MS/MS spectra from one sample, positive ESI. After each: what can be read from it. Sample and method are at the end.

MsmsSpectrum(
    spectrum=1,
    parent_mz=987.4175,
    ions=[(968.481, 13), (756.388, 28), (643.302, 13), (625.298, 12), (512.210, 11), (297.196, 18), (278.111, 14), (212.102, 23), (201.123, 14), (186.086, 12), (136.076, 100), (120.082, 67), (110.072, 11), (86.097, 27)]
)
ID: Low-mass fragments fit 120.082 C8H10N+, 86.097 C5H12N+. Possible markers: 120.082 (phenylalanine immonium), 86.097 (leucine or isoleucine immonium). Eluted at 4.7 min.

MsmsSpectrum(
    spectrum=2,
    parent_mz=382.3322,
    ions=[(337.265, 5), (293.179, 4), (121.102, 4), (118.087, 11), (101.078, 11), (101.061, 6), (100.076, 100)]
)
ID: A weak lead: FA 18:1 amide of valine, C23H43NO3, [M+H]+. Eluted at 7.8 min.
Assigned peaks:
121.102 C9H13+
118.087 C5H12NO2+
101.061 C5H9O2+
100.076 C5H10NO+

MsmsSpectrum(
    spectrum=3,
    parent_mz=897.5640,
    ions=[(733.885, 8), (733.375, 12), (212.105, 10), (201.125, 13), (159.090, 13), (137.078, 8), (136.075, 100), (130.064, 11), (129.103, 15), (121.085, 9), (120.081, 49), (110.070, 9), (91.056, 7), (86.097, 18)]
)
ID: Low-mass fragments fit 129.103 C6H13N2O+, 120.081 C8H10N+, 86.097 C5H12N+. Possible markers: 120.081 (phenylalanine immonium). Eluted at 5.0 min.

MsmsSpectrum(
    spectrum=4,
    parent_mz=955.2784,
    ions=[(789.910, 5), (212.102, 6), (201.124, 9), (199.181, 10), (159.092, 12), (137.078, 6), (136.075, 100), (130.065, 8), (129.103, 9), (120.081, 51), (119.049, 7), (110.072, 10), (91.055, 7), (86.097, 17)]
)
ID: Low-mass fragments fit 159.092 C10H11N2+, 130.065 C9H8N+, 129.103 C6H13N2O+, 120.081 C8H10N+, 91.055 C7H7+, 86.097 C5H12N+. Possible markers: 120.081 (phenylalanine immonium), 86.097 (leucine or isoleucine immonium). Eluted at 5.0 min.

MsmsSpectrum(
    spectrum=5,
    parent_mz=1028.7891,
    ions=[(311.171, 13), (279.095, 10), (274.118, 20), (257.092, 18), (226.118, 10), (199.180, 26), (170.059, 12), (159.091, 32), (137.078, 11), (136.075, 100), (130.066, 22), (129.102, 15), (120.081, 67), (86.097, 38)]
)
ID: Low-mass fragments fit 130.066 C9H8N+, 120.081 C8H10N+, 86.097 C5H12N+. Possible markers: 130.066 (indole methylene), 120.081 (phenylalanine immonium), 86.097 (leucine or isoleucine immonium). Eluted at 5.1 min.

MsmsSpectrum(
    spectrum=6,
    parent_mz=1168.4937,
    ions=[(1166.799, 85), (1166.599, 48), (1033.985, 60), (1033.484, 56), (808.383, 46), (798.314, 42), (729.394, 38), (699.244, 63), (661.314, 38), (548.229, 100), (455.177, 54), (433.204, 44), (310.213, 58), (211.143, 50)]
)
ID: Unknown. Eluted at 4.5 min.

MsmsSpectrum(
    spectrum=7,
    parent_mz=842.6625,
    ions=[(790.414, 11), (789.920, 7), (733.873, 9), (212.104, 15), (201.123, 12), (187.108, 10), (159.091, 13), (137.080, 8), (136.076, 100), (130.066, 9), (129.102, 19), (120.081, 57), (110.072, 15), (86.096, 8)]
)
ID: Low-mass fragments fit 130.066 C9H8N+, 120.081 C8H10N+, 86.096 C5H12N+. Possible markers: 120.081 (phenylalanine immonium). Eluted at 4.7 min.

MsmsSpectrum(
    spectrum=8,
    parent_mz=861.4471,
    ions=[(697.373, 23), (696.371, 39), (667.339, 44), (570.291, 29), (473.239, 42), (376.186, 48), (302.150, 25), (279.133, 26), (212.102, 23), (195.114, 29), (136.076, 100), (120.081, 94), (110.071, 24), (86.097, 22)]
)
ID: Low-mass fragments fit 120.081 C8H10N+, 86.097 C5H12N+. Possible markers: 120.081 (phenylalanine immonium), 86.097 (leucine or isoleucine immonium). Eluted at 4.5 min.

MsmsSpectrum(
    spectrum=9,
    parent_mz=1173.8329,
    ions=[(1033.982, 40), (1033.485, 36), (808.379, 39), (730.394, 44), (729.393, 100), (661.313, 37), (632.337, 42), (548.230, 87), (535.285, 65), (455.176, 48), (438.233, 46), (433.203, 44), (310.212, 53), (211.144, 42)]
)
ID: No confident match or formula. Eluted at 4.5 min.

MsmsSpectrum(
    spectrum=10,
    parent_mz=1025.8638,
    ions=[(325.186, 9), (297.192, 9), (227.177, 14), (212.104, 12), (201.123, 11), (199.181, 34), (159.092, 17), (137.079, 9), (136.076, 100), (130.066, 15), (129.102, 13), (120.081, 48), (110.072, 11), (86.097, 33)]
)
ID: Low-mass fragments fit 159.092 C10H11N2+, 130.066 C9H8N+, 120.081 C8H10N+, 86.097 C5H12N+. Possible markers: 159.092 (tryptophan immonium), 130.066 (indole methylene), 120.081 (phenylalanine immonium). Eluted at 4.9 min.

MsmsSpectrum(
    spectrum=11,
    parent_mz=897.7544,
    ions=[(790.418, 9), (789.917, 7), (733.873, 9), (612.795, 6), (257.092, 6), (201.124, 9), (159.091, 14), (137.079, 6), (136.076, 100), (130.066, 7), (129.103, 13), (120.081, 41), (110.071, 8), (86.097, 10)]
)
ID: Low-mass fragments fit 159.091 C10H11N2+, 130.066 C9H8N+, 129.103 C6H13N2O+, 120.081 C8H10N+, 110.071 C5H8N3+, 86.097 C5H12N+. Possible markers: 120.081 (phenylalanine immonium). Eluted at 5.0 min.

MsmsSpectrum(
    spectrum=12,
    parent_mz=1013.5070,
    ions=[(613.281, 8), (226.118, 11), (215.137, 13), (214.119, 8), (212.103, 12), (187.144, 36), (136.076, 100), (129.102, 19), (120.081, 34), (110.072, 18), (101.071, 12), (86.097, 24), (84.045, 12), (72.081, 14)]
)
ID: Low-mass fragments fit 120.081 C8H10N+, 101.071 C4H9N2O+, 86.097 C5H12N+, 84.045 C4H6NO+, 72.081 C4H10N+. Possible markers: 120.081 (phenylalanine immonium), 86.097 (leucine or isoleucine immonium). Eluted at 4.8 min.

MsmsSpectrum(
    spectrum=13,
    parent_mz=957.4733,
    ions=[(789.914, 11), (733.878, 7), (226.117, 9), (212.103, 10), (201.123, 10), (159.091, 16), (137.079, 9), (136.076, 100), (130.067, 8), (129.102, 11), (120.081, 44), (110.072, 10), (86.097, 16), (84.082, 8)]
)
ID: Low-mass fragments fit 120.081 C8H10N+, 86.097 C5H12N+, 84.082 C5H10N+. Possible markers: 120.081 (phenylalanine immonium). Eluted at 4.9 min.

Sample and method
Species: Homo sapiens
Mass spectrometer: maXis
Sample metadata: time: time point 7; extract: methanol; material: saliva
Study: SEED - Saliva Metabolomics
